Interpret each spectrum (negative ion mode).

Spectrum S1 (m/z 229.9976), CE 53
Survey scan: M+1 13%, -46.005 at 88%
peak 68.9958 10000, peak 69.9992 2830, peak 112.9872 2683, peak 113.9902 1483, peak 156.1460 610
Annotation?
Best ion formula, uncertain: C4H3F6O4-. The selected precursor is its M+1 isotope peak. Retention 1036 s.

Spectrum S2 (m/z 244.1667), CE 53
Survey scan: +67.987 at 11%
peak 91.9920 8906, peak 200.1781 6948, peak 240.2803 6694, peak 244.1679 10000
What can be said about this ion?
Best ion formula, uncertain: C11H22N3O3-. A better scan would help confirm this. Retention 1024 s.

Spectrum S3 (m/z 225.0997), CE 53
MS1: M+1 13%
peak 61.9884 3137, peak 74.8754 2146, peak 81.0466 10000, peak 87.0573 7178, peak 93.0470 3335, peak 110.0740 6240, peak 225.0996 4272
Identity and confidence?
Best ion formula, uncertain: C9H13N4O3-. Retention 1030 s.
Peak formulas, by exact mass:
81.0466 C4H5N2-
87.0573 C3H7N2O-
225.0996 C9H13N4O3- precursor

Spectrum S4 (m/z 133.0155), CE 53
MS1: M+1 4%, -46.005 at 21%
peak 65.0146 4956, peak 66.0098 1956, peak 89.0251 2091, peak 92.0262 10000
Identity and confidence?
Best ion formula, uncertain: C5HN4O-. Some main peaks are unassigned, so the spectrum may be mixed. Retention 1020 s.

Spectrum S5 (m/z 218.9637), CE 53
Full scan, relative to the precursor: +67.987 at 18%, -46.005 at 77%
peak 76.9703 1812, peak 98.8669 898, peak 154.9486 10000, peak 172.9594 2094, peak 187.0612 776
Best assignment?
Best ion formula, uncertain: C3H7O7S2-. Retention 1014 s.
Peak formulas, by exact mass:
76.9703 CHO2S-
154.9486 C2H3O4S2- (CH2O2 + H2O lost)
172.9594 C2H5O5S2- (CH2O2 lost)

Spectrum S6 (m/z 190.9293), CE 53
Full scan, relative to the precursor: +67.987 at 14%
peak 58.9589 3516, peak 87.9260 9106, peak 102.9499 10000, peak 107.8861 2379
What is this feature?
Likely inorganic or metal-containing ion. Retention 1023 s.

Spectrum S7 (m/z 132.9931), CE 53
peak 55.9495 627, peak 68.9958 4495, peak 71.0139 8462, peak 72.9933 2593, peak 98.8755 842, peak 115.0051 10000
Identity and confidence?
Fragments with one fitting formula: 71.0139 C3H3O2-. Formula: undetermined. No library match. The spectrum may be mixed. Retention 1036 s.

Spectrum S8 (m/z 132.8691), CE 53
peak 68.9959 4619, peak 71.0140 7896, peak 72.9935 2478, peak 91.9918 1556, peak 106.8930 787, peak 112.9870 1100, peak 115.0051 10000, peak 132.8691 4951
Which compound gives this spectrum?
Formula: undetermined. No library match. The spectrum may be mixed. Retention 1024 s.

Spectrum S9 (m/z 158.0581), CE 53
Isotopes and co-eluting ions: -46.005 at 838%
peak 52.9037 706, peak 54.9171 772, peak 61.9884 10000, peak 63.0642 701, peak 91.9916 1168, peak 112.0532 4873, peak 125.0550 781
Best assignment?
Best ion formula, uncertain: C3H13NO4P-. Retention 1027 s.

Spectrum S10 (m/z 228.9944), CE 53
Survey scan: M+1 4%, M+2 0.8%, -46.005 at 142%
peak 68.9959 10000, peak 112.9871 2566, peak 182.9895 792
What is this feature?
Best ion formula, uncertain: C4H3F6O4-. Retention 1017 s.
Peak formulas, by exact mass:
68.9959 CF3-
182.9895 C3HF6O2- (CH2O2 lost)

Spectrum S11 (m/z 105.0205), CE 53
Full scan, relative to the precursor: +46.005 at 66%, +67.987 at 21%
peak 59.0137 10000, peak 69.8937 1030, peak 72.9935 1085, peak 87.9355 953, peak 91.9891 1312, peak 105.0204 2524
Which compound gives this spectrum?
Neutral losses: CH4O to 72.9935. Fragments with one fitting formula: 72.9935 C2HO3-, 59.0137 C2H3O2-. Formula: undetermined. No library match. Retention 1017 s.

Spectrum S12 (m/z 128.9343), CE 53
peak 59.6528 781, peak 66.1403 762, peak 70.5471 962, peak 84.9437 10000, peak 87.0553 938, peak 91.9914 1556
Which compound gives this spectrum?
Likely inorganic or metal-containing ion. A better scan would help confirm this. Retention 1030 s.

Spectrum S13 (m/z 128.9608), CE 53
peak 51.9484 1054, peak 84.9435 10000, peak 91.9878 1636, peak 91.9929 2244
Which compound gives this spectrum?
Likely inorganic or metal-containing ion. A better scan would help confirm this. The spectrum may be mixed. Retention 1014 s.

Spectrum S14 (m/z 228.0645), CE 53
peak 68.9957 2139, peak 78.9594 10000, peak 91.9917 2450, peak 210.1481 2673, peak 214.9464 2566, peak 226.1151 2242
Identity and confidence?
Formula candidates: C6H15NO6P-, score 0.08. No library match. Retention 1014 s.

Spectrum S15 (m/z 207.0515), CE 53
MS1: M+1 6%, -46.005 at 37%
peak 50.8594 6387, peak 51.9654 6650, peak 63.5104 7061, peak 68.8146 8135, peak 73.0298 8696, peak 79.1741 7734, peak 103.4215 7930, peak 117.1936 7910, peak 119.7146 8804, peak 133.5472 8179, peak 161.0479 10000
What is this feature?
Best ion formula, uncertain: C7H11O7-. Some main peaks are unassigned, so the spectrum may be mixed. Retention 1027 s.

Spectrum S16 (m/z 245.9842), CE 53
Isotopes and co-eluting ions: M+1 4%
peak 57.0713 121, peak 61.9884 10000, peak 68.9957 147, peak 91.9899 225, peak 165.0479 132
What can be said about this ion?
Formula candidates: C4H9NO7PS-, score 0.77. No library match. Retention 1033 s.

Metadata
Instrument: Thermo Q Exactive Orbitrap
Run type: pooled QC
Sample metadata: chromatography: HILIC; Merck SeQuant ZIC-HILIC (150 x 2.1 mm, 5 µm); sample source: Quality Control; material: Duodenum
Data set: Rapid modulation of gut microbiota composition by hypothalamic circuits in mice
